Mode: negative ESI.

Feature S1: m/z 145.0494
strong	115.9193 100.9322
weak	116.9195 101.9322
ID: Likely inorganic or metal-containing ion. (p = 0.80) The spectrum may be mixed. Retention 1187 s. CE 21.5.

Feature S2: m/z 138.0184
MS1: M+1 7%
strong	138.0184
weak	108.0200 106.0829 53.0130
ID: Likely inorganic or metal-containing ion. This scan alone may not settle the call. (p = 0.78). Retention 1186 s. CE 21.5.

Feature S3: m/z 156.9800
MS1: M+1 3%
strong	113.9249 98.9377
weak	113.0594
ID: Likely inorganic or metal-containing ion. (p = 0.80). Retention 1182 s. CE 21.5.

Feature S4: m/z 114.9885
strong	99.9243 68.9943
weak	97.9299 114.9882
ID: Likely inorganic or metal-containing ion. This scan alone may not settle the call. (p = 0.78) The spectrum may be mixed. Retention 1181 s. CE 21.5.

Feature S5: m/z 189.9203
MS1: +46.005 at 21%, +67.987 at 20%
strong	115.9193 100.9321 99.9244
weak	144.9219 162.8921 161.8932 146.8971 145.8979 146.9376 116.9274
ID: Likely inorganic or metal-containing ion. (p = 0.80). Retention 1185 s. CE 21.5.

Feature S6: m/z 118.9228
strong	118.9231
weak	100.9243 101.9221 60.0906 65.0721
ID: Likely inorganic or metal-containing ion. (p = 0.65) The spectrum may be mixed. Retention 1183 s. CE 21.5.

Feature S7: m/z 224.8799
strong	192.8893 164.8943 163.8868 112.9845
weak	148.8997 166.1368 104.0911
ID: Likely inorganic or metal-containing ion. (p = 0.80). Retention 1188 s. CE 21.5.

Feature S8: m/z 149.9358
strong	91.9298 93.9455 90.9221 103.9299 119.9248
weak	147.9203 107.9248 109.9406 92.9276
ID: Likely inorganic or metal-containing ion. (p = 0.80). Retention 1183 s. CE 21.5.

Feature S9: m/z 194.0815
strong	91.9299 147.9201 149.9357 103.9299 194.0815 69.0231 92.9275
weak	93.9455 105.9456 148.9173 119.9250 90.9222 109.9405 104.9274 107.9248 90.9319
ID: Likely inorganic or metal-containing ion. (p = 0.80) The spectrum may be mixed. Retention 1184 s. CE 21.5.

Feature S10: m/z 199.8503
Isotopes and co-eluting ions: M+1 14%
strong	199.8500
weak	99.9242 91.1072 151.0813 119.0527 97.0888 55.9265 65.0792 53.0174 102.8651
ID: Likely inorganic or metal-containing ion. This scan alone may not settle the call. (p = 0.78). Retention 1188 s. CE 21.5.

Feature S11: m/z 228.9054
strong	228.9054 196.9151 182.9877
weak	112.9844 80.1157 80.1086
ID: Likely inorganic or metal-containing ion. (p = 0.80). Retention 1181 s. CE 21.5.

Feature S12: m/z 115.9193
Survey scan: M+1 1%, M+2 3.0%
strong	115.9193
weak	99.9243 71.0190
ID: Likely inorganic or metal-containing ion. This scan alone may not settle the call. (p = 0.78). Retention 1182 s. CE 21.5.

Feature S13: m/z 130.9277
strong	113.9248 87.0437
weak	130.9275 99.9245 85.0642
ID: Likely inorganic or metal-containing ion. (p = 0.80) The spectrum may be mixed. Retention 1183 s. CE 21.5.

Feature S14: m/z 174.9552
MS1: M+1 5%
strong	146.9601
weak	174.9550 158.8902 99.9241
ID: Likely inorganic or metal-containing ion. This scan alone may not settle the call. (p = 0.78). Retention 1187 s. CE 21.5.

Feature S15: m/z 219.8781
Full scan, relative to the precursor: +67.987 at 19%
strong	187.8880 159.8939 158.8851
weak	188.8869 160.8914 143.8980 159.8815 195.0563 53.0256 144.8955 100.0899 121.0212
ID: Likely inorganic or metal-containing ion. (p = 0.80). Retention 1181 s. CE 21.5.

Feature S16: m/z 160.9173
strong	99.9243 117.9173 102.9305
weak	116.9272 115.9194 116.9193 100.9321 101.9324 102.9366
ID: Likely inorganic or metal-containing ion. (p = 0.80) The spectrum may be mixed. Retention 1186 s. CE 21.5.

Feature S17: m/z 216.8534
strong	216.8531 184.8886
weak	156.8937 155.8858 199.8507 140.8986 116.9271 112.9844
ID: Likely inorganic or metal-containing ion. (p = 0.80) The spectrum may be mixed. Retention 1186 s. CE 21.5.

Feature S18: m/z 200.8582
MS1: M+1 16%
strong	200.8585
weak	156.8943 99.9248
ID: Likely inorganic or metal-containing ion. This scan alone may not settle the call. (p = 0.78). Retention 1182 s. CE 21.5.

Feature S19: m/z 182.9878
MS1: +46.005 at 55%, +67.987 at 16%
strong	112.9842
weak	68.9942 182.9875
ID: Likely inorganic or metal-containing ion. This scan alone may not settle the call. (p = 0.78). Retention 1185 s. CE 21.5.

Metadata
Sample origin: Solanum lycopersicum
Instrument: Thermo Q Exactive Plus Orbitrap
Treatment: control (no waterlogging)
Method: C30 reversed phase, negative mode
Extract: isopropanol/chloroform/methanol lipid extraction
Material: roots
Strain: Moneymaker
This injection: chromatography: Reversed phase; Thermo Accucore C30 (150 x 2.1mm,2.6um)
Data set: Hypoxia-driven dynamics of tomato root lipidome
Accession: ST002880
